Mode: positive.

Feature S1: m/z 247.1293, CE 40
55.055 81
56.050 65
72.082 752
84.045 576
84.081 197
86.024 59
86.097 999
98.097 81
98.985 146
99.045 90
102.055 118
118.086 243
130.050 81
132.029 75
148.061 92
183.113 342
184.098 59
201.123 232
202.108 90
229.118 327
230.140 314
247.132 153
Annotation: Likely formula C10H18N2O5 ([M+H]+, ion C10H19N2O5+). Confidence 0.95. tR 1.4 min.
Peaks: m/z 247.132 precursor; m/z 229.118 C10H17N2O4+ (loss of H2O); m/z 202.108 C9H16NO4+ (loss of CH3NO); m/z 184.098 C9H14NO3+ (loss of CH5NO2); m/z 183.113 C9H15N2O2+ (loss of CH2O2 + H2O); m/z 148.061 C5H10NO4+ (loss of C5H9NO); m/z 132.029 C4H6NO4+; m/z 130.050 C5H8NO3+; m/z 118.086 C5H12NO2+; m/z 102.055 C4H8NO2+; m/z 99.045 C5H7O2+; m/z 98.097 C6H12N+; m/z 86.097 C5H12N+; m/z 86.024 C3H4NO2+; m/z 84.081 C5H10N+; m/z 84.045 C4H6NO+; m/z 72.082 C4H10N+; m/z 56.050 C3H6N+; m/z 55.055 C4H7+
Candidates for C10H18N2O5 [M+H]+, with the chance of each: Ile-Asp, CCC(C)C(N)C(=O)NC(CC(=O)O)C(=O)O 0.13; Leu-Asp, CC(C)CC(N)C(=O)NC(CC(=O)O)C(=O)O 0.11; Asp-Ile, CCC(C)C(NC(=O)C(N)CC(=O)O)C(=O)O 0.07; something else 0.69

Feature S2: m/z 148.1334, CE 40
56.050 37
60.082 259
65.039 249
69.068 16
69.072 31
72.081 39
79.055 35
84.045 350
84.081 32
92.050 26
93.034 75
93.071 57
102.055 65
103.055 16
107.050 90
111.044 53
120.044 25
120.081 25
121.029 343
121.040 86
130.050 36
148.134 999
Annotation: Ion formula C7H18NO2+; adduct and structure open. tR 1.4 min.

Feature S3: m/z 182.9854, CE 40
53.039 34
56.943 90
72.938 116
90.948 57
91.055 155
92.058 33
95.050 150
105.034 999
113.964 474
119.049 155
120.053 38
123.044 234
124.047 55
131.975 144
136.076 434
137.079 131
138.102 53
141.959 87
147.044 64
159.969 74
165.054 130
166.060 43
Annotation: Likely inorganic or metal-containing ion. A better scan would help confirm this. Confidence 0.78. The spectrum may be mixed. tR 1.4 min.

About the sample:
Sample origin: Mus musculus
MS platform: ABI Sciex 5600 TripleTOF
Study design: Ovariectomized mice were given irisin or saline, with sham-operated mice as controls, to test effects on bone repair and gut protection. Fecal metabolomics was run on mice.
Sample: treatment: ovariectomy plus saline injection; material: Feces; chromatography: Reversed phase; ACQUITY UPLC BEH C18 (100 x 2.1mm,1.7um); sample source: feces
Study: Irisin promotes bone tissue repair and intestinal protection in osteoporotic mice
